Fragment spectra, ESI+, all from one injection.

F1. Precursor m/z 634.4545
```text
121.065 / 21 C8H9O+
131.071 / 7 C6H11O3+
133.086 / 100 C6H13O3+
135.081 / 2
147.081 / 14 C10H11O+
149.097 / 7 C10H13O+
163.112 / 4 C11H15O+
165.092 / 27 C10H13O2+
167.107 / 3
175.097 / 4
177.113 / 23 C8H17O4+
191.107 / 6 C12H15O2+
193.123 / 4
209.118 / 12 C12H17O3+
211.134 / 3
221.140 / 4
247.207 / 59 C17H27O+
273.222 / 8 C19H29O+
289.254 / 4 C20H33O+
291.233 / 87 C19H31O2+
317.249 / 2
335.259 / 6 C21H35O3+
```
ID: [M+NH4]+ of C33H60O10; best candidate, uncertain: Nonoxynol-9, CCCCCCCCCc1ccc(OCCOCCOCCOCCOCCOCCOCCOCCOCCO)cc1. Likely class: Phenol ethers. RT 6.5 min.
Chance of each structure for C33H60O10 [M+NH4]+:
52% Nonoxynol-9, CCCCCCCCCc1ccc(OCCOCCOCCOCCOCCOCCOCCOCCOCCO)cc1
7% CCC(C)CCC(CC)c1ccc(OCCOCCOCCOCCOCCOCCOCCOCCOCCO)cc1
6% CCC(C)CC(C)(CC)c1ccc(OCCOCCOCCOCCOCCOCCOCCOCCOCCO)cc1
5% CCCCCCC(C)(C)c1ccc(OCCOCCOCCOCCOCCOCCOCCOCCOCCO)cc1
30% not listed

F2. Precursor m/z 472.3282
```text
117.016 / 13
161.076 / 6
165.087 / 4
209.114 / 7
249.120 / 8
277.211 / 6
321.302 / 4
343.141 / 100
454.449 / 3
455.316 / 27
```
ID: Ion formula C25H46NO7+; adduct and structure open. This scan alone may not settle the call. Much of the strong signal is not assigned to this ion. RT 6.6 min.

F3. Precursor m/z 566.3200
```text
104.107 / 3
146.982 / 54 C2H5NaO4P+
361.275 / 15 C23H37O3+
383.257 / 26
507.250 / 100 C25H41NaO7P+ (loss of C3H9N)
566.324 / 21 C28H50NNaO7P+ precursor
```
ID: Likely the lipid LPC 20:4 (C28H50NO7P, [M+Na]+). RT 6.6 min.

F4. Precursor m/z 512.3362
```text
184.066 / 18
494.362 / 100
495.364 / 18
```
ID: Ion formula probably C24H51NO8P+. Another ion of the same compound would help confirm this. Much of the strong signal is not assigned to this ion. RT 6.7 min.

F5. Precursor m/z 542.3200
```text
104.107 / 6 C5H14NO+
146.982 / 63 C2H5NaO4P+
337.275 / 29 C21H37O3+
359.257 / 8 C21H36NaO3+
483.250 / 100 C23H41NaO7P+ (loss of C3H9N)
542.324 / 29 C26H50NNaO7P+ precursor
```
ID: C26H50NNaO7P+; most likely C26H50NO7P as [M+Na]+. No structure assigned. Likely class: Glycerophospholipids. RT 6.7 min.

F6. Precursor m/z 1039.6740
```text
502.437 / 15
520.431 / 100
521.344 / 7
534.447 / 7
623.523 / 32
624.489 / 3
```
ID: Ion formula probably C52H101N2O14P2+. This scan alone may not settle the call. Much of the strong signal is not assigned to this ion. RT 6.8 min.

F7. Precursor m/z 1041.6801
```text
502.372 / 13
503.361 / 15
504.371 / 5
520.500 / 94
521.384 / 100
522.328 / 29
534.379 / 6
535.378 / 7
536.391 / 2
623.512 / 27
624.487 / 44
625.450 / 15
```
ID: Ion formula probably C52H101N2O14P2+. What was isolated is the M+2 isotope of that ion. RT 6.9 min.

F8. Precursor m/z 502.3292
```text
125.000 / 2 C2H6O4P+
163.016 / 4 C5H8O4P+
181.027 / 2 C5H10O5P+
184.074 / 1 C5H15NO4P+
361.275 / 2 C23H37O3+
443.258 / 15 C23H40O6P+ (loss of C3H9N)
444.262 / 1
502.331 / 100 C26H49NO6P+ precursor
```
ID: Ion formula probably C26H49NO6P+. RT 6.9 min.

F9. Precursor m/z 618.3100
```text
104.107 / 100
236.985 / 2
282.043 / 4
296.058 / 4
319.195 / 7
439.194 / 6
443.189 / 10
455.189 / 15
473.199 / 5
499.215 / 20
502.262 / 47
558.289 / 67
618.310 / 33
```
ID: Formula candidates: C33H48NO8S+, score 0.56. Assuming C33H48NO8S+: peaks explained: 558.289 C31H44NO6S+, 502.262 C28H40NO5S+, 499.215 C28H35O6S+, 473.199 C26H33O6S+, 455.189 C26H31O5S+, 443.189 C25H31O5S+, 439.194 C26H31O4S+, 319.195 C16H31O4S+, 296.058 C13H14NO5S+, 104.107 C5H14NO+. Neutral losses: C2H4O2 to 558.289. RT 6.9 min.

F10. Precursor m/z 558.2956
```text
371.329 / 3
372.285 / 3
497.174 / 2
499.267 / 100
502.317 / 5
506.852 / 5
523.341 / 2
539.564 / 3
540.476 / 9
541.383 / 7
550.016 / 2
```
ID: Ion formula probably C26H50KNO7P+. Another ion of the same compound would help confirm this. Much of the strong signal is not assigned to this ion. RT 7.0 min.

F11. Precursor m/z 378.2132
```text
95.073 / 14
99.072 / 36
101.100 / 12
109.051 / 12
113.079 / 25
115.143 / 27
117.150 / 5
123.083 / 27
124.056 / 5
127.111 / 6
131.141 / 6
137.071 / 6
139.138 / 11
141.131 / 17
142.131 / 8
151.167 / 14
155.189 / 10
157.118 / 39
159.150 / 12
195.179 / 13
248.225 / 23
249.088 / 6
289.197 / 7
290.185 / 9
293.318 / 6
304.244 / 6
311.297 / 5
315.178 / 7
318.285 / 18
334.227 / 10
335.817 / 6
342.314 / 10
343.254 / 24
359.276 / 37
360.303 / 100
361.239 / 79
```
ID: Ion formula probably C17H32NO8+. This scan alone may not settle the call. Much of the strong signal is not assigned to this ion. RT 7.0 min.

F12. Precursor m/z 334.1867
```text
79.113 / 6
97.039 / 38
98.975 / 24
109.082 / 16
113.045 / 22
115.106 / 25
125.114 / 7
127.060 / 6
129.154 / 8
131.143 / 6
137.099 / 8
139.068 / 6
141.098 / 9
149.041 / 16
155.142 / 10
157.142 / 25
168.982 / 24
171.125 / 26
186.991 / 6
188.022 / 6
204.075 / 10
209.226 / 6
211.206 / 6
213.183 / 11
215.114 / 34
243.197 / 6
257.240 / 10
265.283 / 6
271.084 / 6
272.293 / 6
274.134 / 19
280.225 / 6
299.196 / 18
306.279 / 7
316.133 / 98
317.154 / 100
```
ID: Ion formula C15H28NO7+; adduct and structure open. This scan alone may not settle the call. RT 7.1 min.

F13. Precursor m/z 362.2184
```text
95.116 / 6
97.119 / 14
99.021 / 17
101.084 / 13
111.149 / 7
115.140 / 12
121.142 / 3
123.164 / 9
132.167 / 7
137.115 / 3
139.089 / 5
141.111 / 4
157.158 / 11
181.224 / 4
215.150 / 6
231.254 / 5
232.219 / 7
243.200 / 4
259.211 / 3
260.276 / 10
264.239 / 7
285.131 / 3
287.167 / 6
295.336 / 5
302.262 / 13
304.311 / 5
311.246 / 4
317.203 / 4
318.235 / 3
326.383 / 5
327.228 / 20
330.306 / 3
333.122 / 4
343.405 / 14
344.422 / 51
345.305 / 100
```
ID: Ion formula C17H32NO7+; adduct and structure open. This scan alone may not settle the call. Much of the strong signal is not assigned to this ion. RT 7.1 min.

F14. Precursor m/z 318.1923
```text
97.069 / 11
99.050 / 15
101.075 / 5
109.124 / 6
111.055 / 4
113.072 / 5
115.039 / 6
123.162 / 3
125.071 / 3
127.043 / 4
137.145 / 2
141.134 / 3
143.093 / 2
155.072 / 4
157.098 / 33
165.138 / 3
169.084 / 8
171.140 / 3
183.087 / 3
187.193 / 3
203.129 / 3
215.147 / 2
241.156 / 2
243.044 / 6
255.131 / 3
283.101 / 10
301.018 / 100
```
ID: Ion formula C15H28NO6+; adduct and structure open. This scan alone may not settle the call. Much of the strong signal is not assigned to this ion. RT 7.1 min.

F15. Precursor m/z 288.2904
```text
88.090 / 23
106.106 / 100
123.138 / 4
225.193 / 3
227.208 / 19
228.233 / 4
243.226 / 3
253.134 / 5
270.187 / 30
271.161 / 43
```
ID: Ion formula probably C17H38NO2+. RT 7.2 min.

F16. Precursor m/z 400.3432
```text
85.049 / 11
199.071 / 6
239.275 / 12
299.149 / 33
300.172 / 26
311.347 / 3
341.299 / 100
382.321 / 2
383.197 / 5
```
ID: Ion formula probably C23H46NO4+. Much of the strong signal is not assigned to this ion. RT 7.3 min.

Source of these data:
Source: Homo sapiens
MS platform: LTQ Velos ETD
Sample metadata: clinical group: reference population, no known metabolic disease; method: LC-MS/MS lipidomics positive mode; material: blood plasma
Data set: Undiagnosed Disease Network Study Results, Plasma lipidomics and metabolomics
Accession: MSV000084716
